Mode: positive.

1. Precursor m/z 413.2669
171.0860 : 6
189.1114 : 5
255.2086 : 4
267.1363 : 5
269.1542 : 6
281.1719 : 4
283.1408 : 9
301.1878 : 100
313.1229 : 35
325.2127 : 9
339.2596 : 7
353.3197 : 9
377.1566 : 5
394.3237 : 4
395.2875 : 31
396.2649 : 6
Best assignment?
Best ion formula, uncertain: C24H38NaO4+. A better scan would help confirm this. Elutes at 913 s.

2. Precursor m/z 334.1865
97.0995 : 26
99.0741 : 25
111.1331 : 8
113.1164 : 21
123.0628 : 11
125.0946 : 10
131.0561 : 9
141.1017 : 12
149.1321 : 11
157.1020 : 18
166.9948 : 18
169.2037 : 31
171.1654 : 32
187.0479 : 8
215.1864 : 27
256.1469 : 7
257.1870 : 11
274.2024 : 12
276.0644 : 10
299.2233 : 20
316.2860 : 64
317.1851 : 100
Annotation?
Composition C15H28NO7+; not identified further. A better scan would help confirm this. Much of the strong signal is not assigned to this ion. Elutes at 819 s.

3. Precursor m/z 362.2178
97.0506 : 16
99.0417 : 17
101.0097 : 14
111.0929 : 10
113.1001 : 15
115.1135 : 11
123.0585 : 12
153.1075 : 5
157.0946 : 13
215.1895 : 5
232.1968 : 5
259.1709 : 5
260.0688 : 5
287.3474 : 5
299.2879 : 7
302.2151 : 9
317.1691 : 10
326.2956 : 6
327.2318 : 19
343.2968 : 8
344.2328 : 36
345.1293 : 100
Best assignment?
Composition C17H32NO7+; not identified further. A better scan would help confirm this. Much of the strong signal is not assigned to this ion. Elutes at 814 s.

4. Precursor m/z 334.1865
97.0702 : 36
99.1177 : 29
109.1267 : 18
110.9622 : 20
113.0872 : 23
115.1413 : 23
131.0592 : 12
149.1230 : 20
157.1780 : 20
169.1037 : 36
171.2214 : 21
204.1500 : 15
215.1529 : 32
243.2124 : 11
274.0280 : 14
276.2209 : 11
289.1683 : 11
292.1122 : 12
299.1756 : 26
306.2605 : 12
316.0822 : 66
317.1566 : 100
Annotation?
By mass alone: 99.1177 C7H15+. Elutes at 792 s.

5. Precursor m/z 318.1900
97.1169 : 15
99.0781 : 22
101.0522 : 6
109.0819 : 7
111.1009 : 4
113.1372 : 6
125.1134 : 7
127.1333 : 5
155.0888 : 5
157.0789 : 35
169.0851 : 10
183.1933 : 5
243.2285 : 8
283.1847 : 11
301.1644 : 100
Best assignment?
Likely formula C15H24O6 ([M+NH4]+, ion C15H28NO6+). A better scan would help confirm this. Elutes at 808 s.
Fragment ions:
  301.1644 C15H25O6+ (NH3 lost)

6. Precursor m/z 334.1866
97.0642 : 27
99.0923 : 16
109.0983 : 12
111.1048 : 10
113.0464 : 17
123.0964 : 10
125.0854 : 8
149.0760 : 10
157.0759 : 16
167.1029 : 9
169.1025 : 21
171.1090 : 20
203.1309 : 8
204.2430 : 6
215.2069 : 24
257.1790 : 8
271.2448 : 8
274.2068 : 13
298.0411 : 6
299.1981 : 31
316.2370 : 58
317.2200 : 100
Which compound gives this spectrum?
By mass alone: 157.0759 C10H9N2+, 99.0923 C5H11N2+. Elutes at 859 s.

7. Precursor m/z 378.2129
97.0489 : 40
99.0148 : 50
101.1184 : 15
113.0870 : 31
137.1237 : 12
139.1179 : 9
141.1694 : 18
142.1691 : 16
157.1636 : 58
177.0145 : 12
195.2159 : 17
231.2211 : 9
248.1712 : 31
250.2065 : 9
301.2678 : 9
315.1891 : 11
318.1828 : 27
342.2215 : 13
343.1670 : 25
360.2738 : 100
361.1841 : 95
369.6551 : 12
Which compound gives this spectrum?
Best ion formula, uncertain: C17H32NO8+. A better scan would help confirm this. Much of the strong signal is not assigned to this ion. Elutes at 801 s.

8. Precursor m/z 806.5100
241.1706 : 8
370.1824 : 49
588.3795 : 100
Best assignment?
Likely formula C48H69N3O6 ([M+Na]+, ion C48H69N3NaO6+). A better scan would help confirm this. Elutes at 869 s.
Fragment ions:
  370.1824 C25H24NO2+
  241.1706 C16H21N2+
Candidates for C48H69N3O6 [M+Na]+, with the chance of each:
  Irganox 3114, CC(C)(C)c1cc(Cn2c(=O)n(Cc3cc(C(C)(C)C)c(O)c(C(C)(C)C)c3)c(=O)n(Cc3cc(C(C)(C)C)c(O)c(C(C)(C)C)c3)c2=O)cc(C(C)(C)C)c1O (0.30)
  other (0.70)

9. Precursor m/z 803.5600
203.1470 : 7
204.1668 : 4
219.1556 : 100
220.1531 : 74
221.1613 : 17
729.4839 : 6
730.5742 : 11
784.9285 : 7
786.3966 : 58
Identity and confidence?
Best ion formula, uncertain: C48H73N4O6+. What was isolated is the M+2 isotope of that ion. Elutes at 869 s.

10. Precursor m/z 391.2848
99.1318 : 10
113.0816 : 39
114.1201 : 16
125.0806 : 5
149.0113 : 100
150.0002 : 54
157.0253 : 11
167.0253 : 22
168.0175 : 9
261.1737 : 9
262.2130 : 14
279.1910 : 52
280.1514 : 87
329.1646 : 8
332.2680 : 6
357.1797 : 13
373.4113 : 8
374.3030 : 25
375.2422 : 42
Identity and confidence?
Best ion formula, uncertain: C24H39O4+. A better scan would help confirm this. Much of the strong signal is not assigned to this ion. Elutes at 821 s.

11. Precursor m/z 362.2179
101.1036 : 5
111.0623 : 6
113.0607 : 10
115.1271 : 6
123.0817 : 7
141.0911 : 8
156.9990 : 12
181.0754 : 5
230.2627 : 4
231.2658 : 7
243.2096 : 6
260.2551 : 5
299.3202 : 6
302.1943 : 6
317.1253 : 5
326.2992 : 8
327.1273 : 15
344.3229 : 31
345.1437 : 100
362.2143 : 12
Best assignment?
Composition C17H32NO7+; not identified further. A better scan would help confirm this. Much of the strong signal is not assigned to this ion. Elutes at 863 s.

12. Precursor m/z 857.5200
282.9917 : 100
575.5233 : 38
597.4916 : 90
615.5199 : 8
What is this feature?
Best ion formula, uncertain: C43H79NaO13P+. A better scan would help confirm this. Elutes at 917 s.
Fragment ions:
  615.5199 C36H71O7+
  597.4916 C39H65O4+
  575.5233 C34H71O6+

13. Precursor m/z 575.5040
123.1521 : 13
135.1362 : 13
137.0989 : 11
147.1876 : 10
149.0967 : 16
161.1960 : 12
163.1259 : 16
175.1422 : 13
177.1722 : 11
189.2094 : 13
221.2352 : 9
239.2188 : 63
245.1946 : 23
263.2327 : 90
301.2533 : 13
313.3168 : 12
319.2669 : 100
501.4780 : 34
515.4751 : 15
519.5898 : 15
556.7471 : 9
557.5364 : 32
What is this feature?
Composition C37H67O4+; not identified further. A better scan would help confirm this. Elutes at 906 s.

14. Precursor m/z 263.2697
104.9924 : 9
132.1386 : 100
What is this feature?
Best ion formula, uncertain: C14H35N2O2+. Elutes at 888 s.
Fragment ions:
  132.1386 C7H18NO+ (C7H17NO lost)

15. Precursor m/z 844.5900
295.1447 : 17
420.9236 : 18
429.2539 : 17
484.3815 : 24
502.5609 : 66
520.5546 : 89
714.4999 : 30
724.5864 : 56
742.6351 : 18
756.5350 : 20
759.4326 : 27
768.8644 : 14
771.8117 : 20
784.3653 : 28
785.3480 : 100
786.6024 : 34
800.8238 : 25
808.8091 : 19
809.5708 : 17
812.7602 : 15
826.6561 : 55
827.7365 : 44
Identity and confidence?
Best ion formula, uncertain: C49H83NO8P+. A better scan would help confirm this. Elutes at 870 s.

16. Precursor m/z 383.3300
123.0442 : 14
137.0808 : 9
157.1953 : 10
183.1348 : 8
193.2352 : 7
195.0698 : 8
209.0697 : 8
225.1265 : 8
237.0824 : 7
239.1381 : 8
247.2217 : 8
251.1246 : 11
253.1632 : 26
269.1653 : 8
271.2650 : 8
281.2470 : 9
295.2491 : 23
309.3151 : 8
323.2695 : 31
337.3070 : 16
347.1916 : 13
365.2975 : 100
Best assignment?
Best ion formula, uncertain: C27H43O+. A better scan would help confirm this. Much of the strong signal is not assigned to this ion. Elutes at 856 s.

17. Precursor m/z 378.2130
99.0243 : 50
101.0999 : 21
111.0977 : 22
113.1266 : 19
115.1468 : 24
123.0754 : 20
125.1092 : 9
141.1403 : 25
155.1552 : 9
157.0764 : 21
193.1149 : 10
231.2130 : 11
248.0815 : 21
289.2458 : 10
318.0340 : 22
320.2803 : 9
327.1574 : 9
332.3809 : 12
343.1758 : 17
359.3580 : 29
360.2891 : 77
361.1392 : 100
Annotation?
Precursor loses H2O + NH3 to 343.1758. By mass alone: 157.0764 C10H9N2+, 155.1552 C9H19N2+. Elutes at 828 s.

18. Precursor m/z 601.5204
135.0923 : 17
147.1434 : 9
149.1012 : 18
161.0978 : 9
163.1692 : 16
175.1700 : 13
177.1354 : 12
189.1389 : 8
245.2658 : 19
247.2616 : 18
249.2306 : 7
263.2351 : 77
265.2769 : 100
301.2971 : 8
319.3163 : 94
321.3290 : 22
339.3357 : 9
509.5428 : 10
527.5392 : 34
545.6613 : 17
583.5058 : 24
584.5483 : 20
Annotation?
Best ion formula, uncertain: C39H69O4+. Elutes at 928 s.

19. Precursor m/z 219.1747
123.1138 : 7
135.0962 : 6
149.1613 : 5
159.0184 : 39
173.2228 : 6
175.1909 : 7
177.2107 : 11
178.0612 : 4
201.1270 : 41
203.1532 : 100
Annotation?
Best ion formula, uncertain: C15H23O+. A better scan would help confirm this. Much of the strong signal is not assigned to this ion. Elutes at 867 s.

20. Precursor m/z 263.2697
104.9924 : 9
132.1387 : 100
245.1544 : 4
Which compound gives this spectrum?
Best ion formula, uncertain: C14H35N2O2+. Elutes at 824 s.
Fragment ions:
  132.1387 C7H18NO+ (C7H17NO lost)

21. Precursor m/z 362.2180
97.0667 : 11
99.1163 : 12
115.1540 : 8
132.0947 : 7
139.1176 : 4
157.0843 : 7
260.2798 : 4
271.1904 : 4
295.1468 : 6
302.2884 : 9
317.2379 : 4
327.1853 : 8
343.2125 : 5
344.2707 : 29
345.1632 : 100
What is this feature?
Composition C17H32NO7+; not identified further. A better scan would help confirm this. Much of the strong signal is not assigned to this ion. Elutes at 909 s.

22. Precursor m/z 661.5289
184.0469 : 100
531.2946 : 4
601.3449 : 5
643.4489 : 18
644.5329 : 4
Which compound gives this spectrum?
Composition C36H74N2O6P+; not identified further. A better scan would help confirm this. Elutes at 892 s.

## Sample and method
Acquired on: LTQ Velos ETD
Study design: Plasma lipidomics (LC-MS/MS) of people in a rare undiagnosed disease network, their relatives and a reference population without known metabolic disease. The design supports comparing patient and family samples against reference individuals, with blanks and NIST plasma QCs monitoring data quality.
Run type: pooled QC
Method: LC-MS/MS lipidomics positive mode
Study: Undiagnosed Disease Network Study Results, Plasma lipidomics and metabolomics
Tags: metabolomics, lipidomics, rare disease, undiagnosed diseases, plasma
